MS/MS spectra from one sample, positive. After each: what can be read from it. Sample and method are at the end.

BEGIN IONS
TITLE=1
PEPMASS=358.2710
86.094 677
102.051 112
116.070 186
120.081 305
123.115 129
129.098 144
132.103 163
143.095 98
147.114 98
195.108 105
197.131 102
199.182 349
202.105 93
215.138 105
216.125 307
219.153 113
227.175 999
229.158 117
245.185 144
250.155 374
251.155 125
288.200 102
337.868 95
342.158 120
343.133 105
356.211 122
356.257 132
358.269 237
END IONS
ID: Ion formula probably C18H36N3O4+. RT 3.3 min.

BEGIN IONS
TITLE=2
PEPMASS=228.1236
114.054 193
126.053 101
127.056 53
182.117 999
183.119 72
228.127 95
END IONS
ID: Likely formula C11H17NO4 ([M+H]+, ion C11H18NO4+). Likely class: Carboxylic acids and derivatives. A better scan would help confirm this. RT 3.3 min.
Assigned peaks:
- m/z 114.054 C5H8NO2+
- m/z 182.117 C10H16NO2+

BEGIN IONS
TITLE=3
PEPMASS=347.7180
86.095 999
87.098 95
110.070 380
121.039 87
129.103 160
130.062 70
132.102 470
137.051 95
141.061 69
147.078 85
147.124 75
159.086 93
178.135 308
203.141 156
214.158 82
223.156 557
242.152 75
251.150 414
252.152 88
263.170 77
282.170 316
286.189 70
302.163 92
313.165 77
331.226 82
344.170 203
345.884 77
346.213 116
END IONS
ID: Fragments with one fitting formula: 147.124 C5H15N4O+, 132.102 C6H14NO2+, 129.103 C6H13N2O+, 110.070 C5H8N3+. No formula scored well. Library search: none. RT 3.4 min.

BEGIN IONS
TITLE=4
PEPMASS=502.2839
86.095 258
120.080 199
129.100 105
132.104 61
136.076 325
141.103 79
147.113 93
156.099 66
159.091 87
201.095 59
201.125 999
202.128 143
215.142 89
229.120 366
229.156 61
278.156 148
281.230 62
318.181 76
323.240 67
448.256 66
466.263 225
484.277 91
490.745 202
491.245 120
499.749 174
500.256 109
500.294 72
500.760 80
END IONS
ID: Ion formula probably C25H44NO7S+. A better scan would help confirm this. RT 3.5 min.

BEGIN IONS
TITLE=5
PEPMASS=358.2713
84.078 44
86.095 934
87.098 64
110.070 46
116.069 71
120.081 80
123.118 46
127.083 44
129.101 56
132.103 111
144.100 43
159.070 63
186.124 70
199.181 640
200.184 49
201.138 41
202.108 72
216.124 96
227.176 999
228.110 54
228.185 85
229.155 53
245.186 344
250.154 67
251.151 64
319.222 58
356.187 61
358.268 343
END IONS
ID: Likely formula C18H35N3O4 ([M+H]+, ion C18H36N3O4+). RT 3.3 min.
Structure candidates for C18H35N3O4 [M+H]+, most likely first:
- Leu-leu-leu, CC(C)CC(N)C(=O)NC(CC(C)C)C(=O)NC(CC(C)C)C(=O)O (14%)
- Ile-Ile-Ile, CCC(C)C(N)C(=O)NC(C(=O)NC(C(=O)O)C(C)CC)C(C)CC (4%)
- Ile-Leu-Leu, CCC(C)C(N)C(=O)NC(CC(C)C)C(=O)NC(CC(C)C)C(=O)O (3%)
- Leu-Ile-Leu, CCC(C)C(NC(=O)C(N)CC(C)C)C(=O)NC(CC(C)C)C(=O)O (3%)
- none of these (76%)
Assigned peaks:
- m/z 110.070 C5H8N3+
- m/z 120.081 C8H10N+
- m/z 129.101 C6H13N2O+
- m/z 132.103 C6H14NO2+
- m/z 186.124 C8H16N3O2+
- m/z 199.181 C11H23N2O+
- m/z 202.108 C9H16NO4+
- m/z 227.176 C12H23N2O2+
- m/z 229.155 C11H21N2O3+
- m/z 245.186 C12H25N2O3+
- m/z 358.268 precursor

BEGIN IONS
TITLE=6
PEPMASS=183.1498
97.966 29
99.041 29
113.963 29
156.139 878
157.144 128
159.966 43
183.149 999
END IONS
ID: Likely formula C10H18N2O ([M+H]+, ion C10H19N2O+). A better scan would help confirm this. RT 3.5 min.
Assigned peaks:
- m/z 156.139 C9H18NO+
- m/z 183.149 precursor

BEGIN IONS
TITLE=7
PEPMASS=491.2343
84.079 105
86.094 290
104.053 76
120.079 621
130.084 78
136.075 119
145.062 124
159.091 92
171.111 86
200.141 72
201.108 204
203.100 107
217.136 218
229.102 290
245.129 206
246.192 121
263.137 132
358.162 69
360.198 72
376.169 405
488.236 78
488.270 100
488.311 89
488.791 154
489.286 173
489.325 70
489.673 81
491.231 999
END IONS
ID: Ion formula probably C24H35N4O5S+. RT 3.4 min.

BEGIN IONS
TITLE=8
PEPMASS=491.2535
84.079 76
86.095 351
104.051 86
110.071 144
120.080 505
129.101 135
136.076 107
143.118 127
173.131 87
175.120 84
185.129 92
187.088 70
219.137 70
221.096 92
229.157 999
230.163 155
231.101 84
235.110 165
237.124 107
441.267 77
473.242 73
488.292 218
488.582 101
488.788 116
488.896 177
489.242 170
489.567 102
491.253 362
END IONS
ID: Likely formula C24H34N4O7 ([M+H]+, ion C24H35N4O7+). A better scan would help confirm this. RT 3.3 min.
Assigned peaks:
- m/z 110.071 C5H8N3+
- m/z 120.080 C8H10N+
- m/z 129.101 C6H13N2O+
- m/z 136.076 C8H10NO+
- m/z 143.118 C7H15N2O+
- m/z 185.129 C9H17N2O2+
- m/z 219.137 C14H19O2+
- m/z 221.096 C16H13O+
- m/z 231.101 C14H15O3+
- m/z 235.110 C15H13N3+•
- m/z 237.124 C12H17N2O3+
- m/z 473.242 C24H33N4O6+
- m/z 491.253 precursor

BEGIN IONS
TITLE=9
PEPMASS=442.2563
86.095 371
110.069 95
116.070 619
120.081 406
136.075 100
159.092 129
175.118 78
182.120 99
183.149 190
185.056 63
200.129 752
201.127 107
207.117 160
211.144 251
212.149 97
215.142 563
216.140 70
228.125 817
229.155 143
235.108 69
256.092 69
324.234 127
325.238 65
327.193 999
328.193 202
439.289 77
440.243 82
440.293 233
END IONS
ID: [M+H]+ of C21H35N3O7; a weak lead is COC(=O)CCC(=O)NC(CC(C)C)C(=O)NC(C(=O)N1CCCC1C(=O)O)C(C)C or something close to it. Likely class: Carboxylic acids and derivatives. RT 3.4 min.
Structure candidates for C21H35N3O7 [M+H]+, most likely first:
- COC(=O)CCC(=O)NC(CC(C)C)C(=O)NC(C(=O)N1CCCC1C(=O)O)C(C)C (11%)
- CC(C)CC(NC(=O)CCCC(=O)O)C(=O)NC(C(=O)N1CCCC1C(=O)O)C(C)C (in silico) (3%)
- none of these (86%)
Assigned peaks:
- m/z 86.095 C5H12N+
- m/z 116.070 C5H10NO2+
- m/z 120.081 C8H10N+
- m/z 136.075 C8H10NO+
- m/z 159.092 C10H11N2+
- m/z 183.149 C10H19N2O+
- m/z 185.056 C7H9N2O4+
- m/z 200.129 C10H18NO3+
- m/z 201.127 C14H17O+
- m/z 207.117 C16H15+
- m/z 211.144 C11H19N2O2+
- m/z 215.142 C15H19O+
- m/z 228.125 C14H16N2O+•
- m/z 229.155 C11H21N2O3+
- m/z 235.108 C12H15N2O3+
- m/z 256.092 C10H14N3O5+
- m/z 325.238 C19H33O4+

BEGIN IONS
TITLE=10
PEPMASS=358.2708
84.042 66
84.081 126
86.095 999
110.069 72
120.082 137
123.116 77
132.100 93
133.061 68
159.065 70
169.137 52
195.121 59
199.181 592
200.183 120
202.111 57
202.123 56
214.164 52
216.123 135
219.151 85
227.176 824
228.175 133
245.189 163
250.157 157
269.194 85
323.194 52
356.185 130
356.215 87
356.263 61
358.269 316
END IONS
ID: Ion formula C18H36N3O4+; adduct and structure open. RT 3.3 min.
Assigned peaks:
- m/z 84.081 C5H10N+
- m/z 123.116 C9H15+
- m/z 133.061 C4H9N2O3+
- m/z 159.065 C7H11O4+
- m/z 199.181 C11H23N2O+
- m/z 216.123 C10H18NO4+
- m/z 227.176 C12H23N2O2+
- m/z 228.175 C16H22N+
- m/z 245.189 C17H25O+
- m/z 250.157 C15H22O3+•
- m/z 358.269 precursor

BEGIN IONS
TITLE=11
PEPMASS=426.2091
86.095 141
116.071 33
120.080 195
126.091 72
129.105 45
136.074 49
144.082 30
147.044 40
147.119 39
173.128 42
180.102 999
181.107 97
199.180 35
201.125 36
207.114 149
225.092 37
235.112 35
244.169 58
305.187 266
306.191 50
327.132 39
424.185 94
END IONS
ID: Fragments with one fitting formula: 120.080 C8H10N+, 86.095 C5H12N+. No formula scored well. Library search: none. RT 3.4 min.

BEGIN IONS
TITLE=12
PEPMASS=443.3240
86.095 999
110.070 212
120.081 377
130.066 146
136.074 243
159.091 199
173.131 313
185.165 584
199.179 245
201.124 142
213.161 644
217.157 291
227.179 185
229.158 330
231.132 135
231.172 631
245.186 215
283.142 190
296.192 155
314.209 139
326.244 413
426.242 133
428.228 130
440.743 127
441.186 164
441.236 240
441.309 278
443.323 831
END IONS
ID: Likely formula C22H42N4O5 ([M+H]+, ion C22H43N4O5+). RT 3.3 min.
Assigned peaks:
- m/z 120.081 C8H10N+
- m/z 130.066 C9H8N+
- m/z 136.074 C6H8N4+•
- m/z 159.091 C10H11N2+
- m/z 185.165 C10H21N2O+
- m/z 199.179 C11H23N2O+
- m/z 201.124 C9H17N2O3+
- m/z 217.157 C15H21O+
- m/z 227.179 C17H23+
- m/z 229.158 C16H21O+
- m/z 231.172 C14H21N3+•
- m/z 245.186 C12H25N2O3+
- m/z 283.142 C14H21NO5+•
- m/z 314.209 C20H28NO2+
- m/z 326.244 C17H32N3O3+
- m/z 443.323 precursor

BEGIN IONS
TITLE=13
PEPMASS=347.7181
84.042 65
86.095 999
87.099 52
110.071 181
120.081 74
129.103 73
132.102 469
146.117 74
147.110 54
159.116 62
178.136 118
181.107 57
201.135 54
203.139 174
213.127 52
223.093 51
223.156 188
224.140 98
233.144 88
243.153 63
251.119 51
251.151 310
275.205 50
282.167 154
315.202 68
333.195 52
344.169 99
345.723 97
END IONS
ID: Fragments with one fitting formula: 132.102 C6H14NO2+, 129.103 C6H13N2O+, 120.081 C8H10N+, 110.071 C5H8N3+. No formula scored well. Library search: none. RT 3.3 min.

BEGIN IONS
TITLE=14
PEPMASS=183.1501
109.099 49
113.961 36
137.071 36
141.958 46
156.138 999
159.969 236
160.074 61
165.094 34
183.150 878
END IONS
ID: Likely formula C10H18N2O ([M+H]+, ion C10H19N2O+). RT 3.5 min.
Assigned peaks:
- m/z 156.138 C9H18NO+
- m/z 183.150 precursor

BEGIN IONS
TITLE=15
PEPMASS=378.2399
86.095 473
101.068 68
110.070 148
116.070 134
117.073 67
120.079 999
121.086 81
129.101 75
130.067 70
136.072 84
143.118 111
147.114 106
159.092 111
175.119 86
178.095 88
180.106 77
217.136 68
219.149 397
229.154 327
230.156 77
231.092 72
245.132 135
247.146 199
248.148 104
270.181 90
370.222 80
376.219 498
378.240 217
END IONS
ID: Likely formula C20H31N3O4 ([M+H]+, ion C20H32N3O4+). RT 3.2 min.

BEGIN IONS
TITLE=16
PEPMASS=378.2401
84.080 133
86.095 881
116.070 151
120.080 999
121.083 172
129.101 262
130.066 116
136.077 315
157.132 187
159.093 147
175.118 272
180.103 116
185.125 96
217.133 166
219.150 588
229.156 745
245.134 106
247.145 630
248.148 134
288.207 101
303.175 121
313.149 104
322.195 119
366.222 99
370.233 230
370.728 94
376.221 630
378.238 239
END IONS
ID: [M+H]+ of C20H31N3O4; a weak lead is Phe-Val-Ile, CCC(C)C(NC(=O)C(NC(=O)C(N)Cc1ccccc1)C(C)C)C(=O)O or something close to it. A better scan would help confirm this. RT 3.3 min.
Structure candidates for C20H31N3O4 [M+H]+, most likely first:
- Phe-Val-Ile, CCC(C)C(NC(=O)C(NC(=O)C(N)Cc1ccccc1)C(C)C)C(=O)O (22%)
- Phe-Val-Leu, CC(C)CC(NC(=O)C(NC(=O)C(N)Cc1ccccc1)C(C)C)C(=O)O (4%)
- Phe-Ile-Val, CCC(C)C(NC(=O)C(N)Cc1ccccc1)C(=O)NC(C(=O)O)C(C)C (4%)
- none of these (70%)
Assigned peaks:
- m/z 116.070 C5H10NO2+
- m/z 120.080 C8H10N+
- m/z 129.101 C6H13N2O+
- m/z 180.103 C10H14NO2+
- m/z 217.133 C13H17N2O+
- m/z 219.150 C13H19N2O+
- m/z 229.156 C14H19N3+•
- m/z 247.145 C14H19N2O2+
- m/z 288.207 C17H26N3O+
- m/z 378.238 precursor

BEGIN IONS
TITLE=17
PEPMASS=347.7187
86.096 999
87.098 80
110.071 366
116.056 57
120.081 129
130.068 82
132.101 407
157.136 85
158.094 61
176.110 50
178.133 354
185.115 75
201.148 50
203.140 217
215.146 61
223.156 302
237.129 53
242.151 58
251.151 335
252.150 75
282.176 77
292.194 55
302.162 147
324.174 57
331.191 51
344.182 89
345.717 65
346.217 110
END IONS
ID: Fragments with one fitting formula: 120.081 C8H10N+, 86.096 C5H12N+. No formula scored well. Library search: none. RT 3.4 min.

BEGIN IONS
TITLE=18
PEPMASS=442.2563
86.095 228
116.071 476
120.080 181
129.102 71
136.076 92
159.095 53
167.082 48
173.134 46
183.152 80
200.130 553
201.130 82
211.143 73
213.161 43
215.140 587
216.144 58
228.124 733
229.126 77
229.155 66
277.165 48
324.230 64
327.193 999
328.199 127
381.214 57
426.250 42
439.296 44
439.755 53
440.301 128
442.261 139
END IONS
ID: [M+H]+ of C21H35N3O7; a weak lead is COC(=O)CCC(=O)NC(CC(C)C)C(=O)NC(C(=O)N1CCCC1C(=O)O)C(C)C or something close to it. Likely class: Carboxylic acids and derivatives. RT 3.4 min.
Structure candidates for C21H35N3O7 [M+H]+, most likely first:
- COC(=O)CCC(=O)NC(CC(C)C)C(=O)NC(C(=O)N1CCCC1C(=O)O)C(C)C (11%)
- CC(C)CC(NC(=O)CCCC(=O)O)C(=O)NC(C(=O)N1CCCC1C(=O)O)C(C)C (in silico) (3%)
- none of these (86%)
Assigned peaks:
- m/z 116.071 C5H10NO2+
- m/z 120.080 C8H10N+
- m/z 129.102 C6H13N2O+
- m/z 136.076 C8H10NO+
- m/z 167.082 C8H11N2O2+
- m/z 200.130 C13H16N2+•
- m/z 211.143 C11H19N2O2+
- m/z 215.140 C10H19N2O3+
- m/z 228.124 C11H18NO4+
- m/z 229.155 C11H21N2O3+
- m/z 277.165 C13H25O6+
- m/z 327.193 C16H27N2O5+
- m/z 328.199 C16H28N2O5+•

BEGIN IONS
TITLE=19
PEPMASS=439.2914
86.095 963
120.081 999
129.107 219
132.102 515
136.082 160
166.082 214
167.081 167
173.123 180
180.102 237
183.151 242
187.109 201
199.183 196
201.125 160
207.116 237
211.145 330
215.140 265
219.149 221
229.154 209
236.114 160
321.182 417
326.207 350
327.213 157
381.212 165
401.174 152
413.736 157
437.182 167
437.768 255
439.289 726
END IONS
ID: Likely formula C22H38N4O5 ([M+H]+, ion C22H39N4O5+). Likely class: Polypeptides. A better scan would help confirm this. RT 3.5 min.
Assigned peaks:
- m/z 86.095 C5H12N+
- m/z 120.081 C8H10N+
- m/z 132.102 C6H14NO2+
- m/z 166.082 C4H12N3O4+
- m/z 167.081 C8H11N2O2+
- m/z 180.102 C10H14NO2+
- m/z 201.125 C12H15N3+•
- m/z 207.116 C16H15+
- m/z 215.140 C10H19N2O3+
- m/z 219.149 C13H19N2O+
- m/z 229.154 C11H21N2O3+
- m/z 236.114 C12H16N2O3+•
- m/z 321.182 C17H25N2O4+
- m/z 326.207 C16H28N3O4+
- m/z 381.212 C18H29N4O5+
- m/z 439.289 precursor

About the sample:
Species: Mus musculus
Instrument: maXis
Strain: C57Bl/6
Extract: ethanol-water (9:1)
Time: 11 months
Method: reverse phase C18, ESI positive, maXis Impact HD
Genotype: Iga knockout
Treatment: high-fat diet
Material: feces
Antibiotics: none
Health: obese no IgA
Project: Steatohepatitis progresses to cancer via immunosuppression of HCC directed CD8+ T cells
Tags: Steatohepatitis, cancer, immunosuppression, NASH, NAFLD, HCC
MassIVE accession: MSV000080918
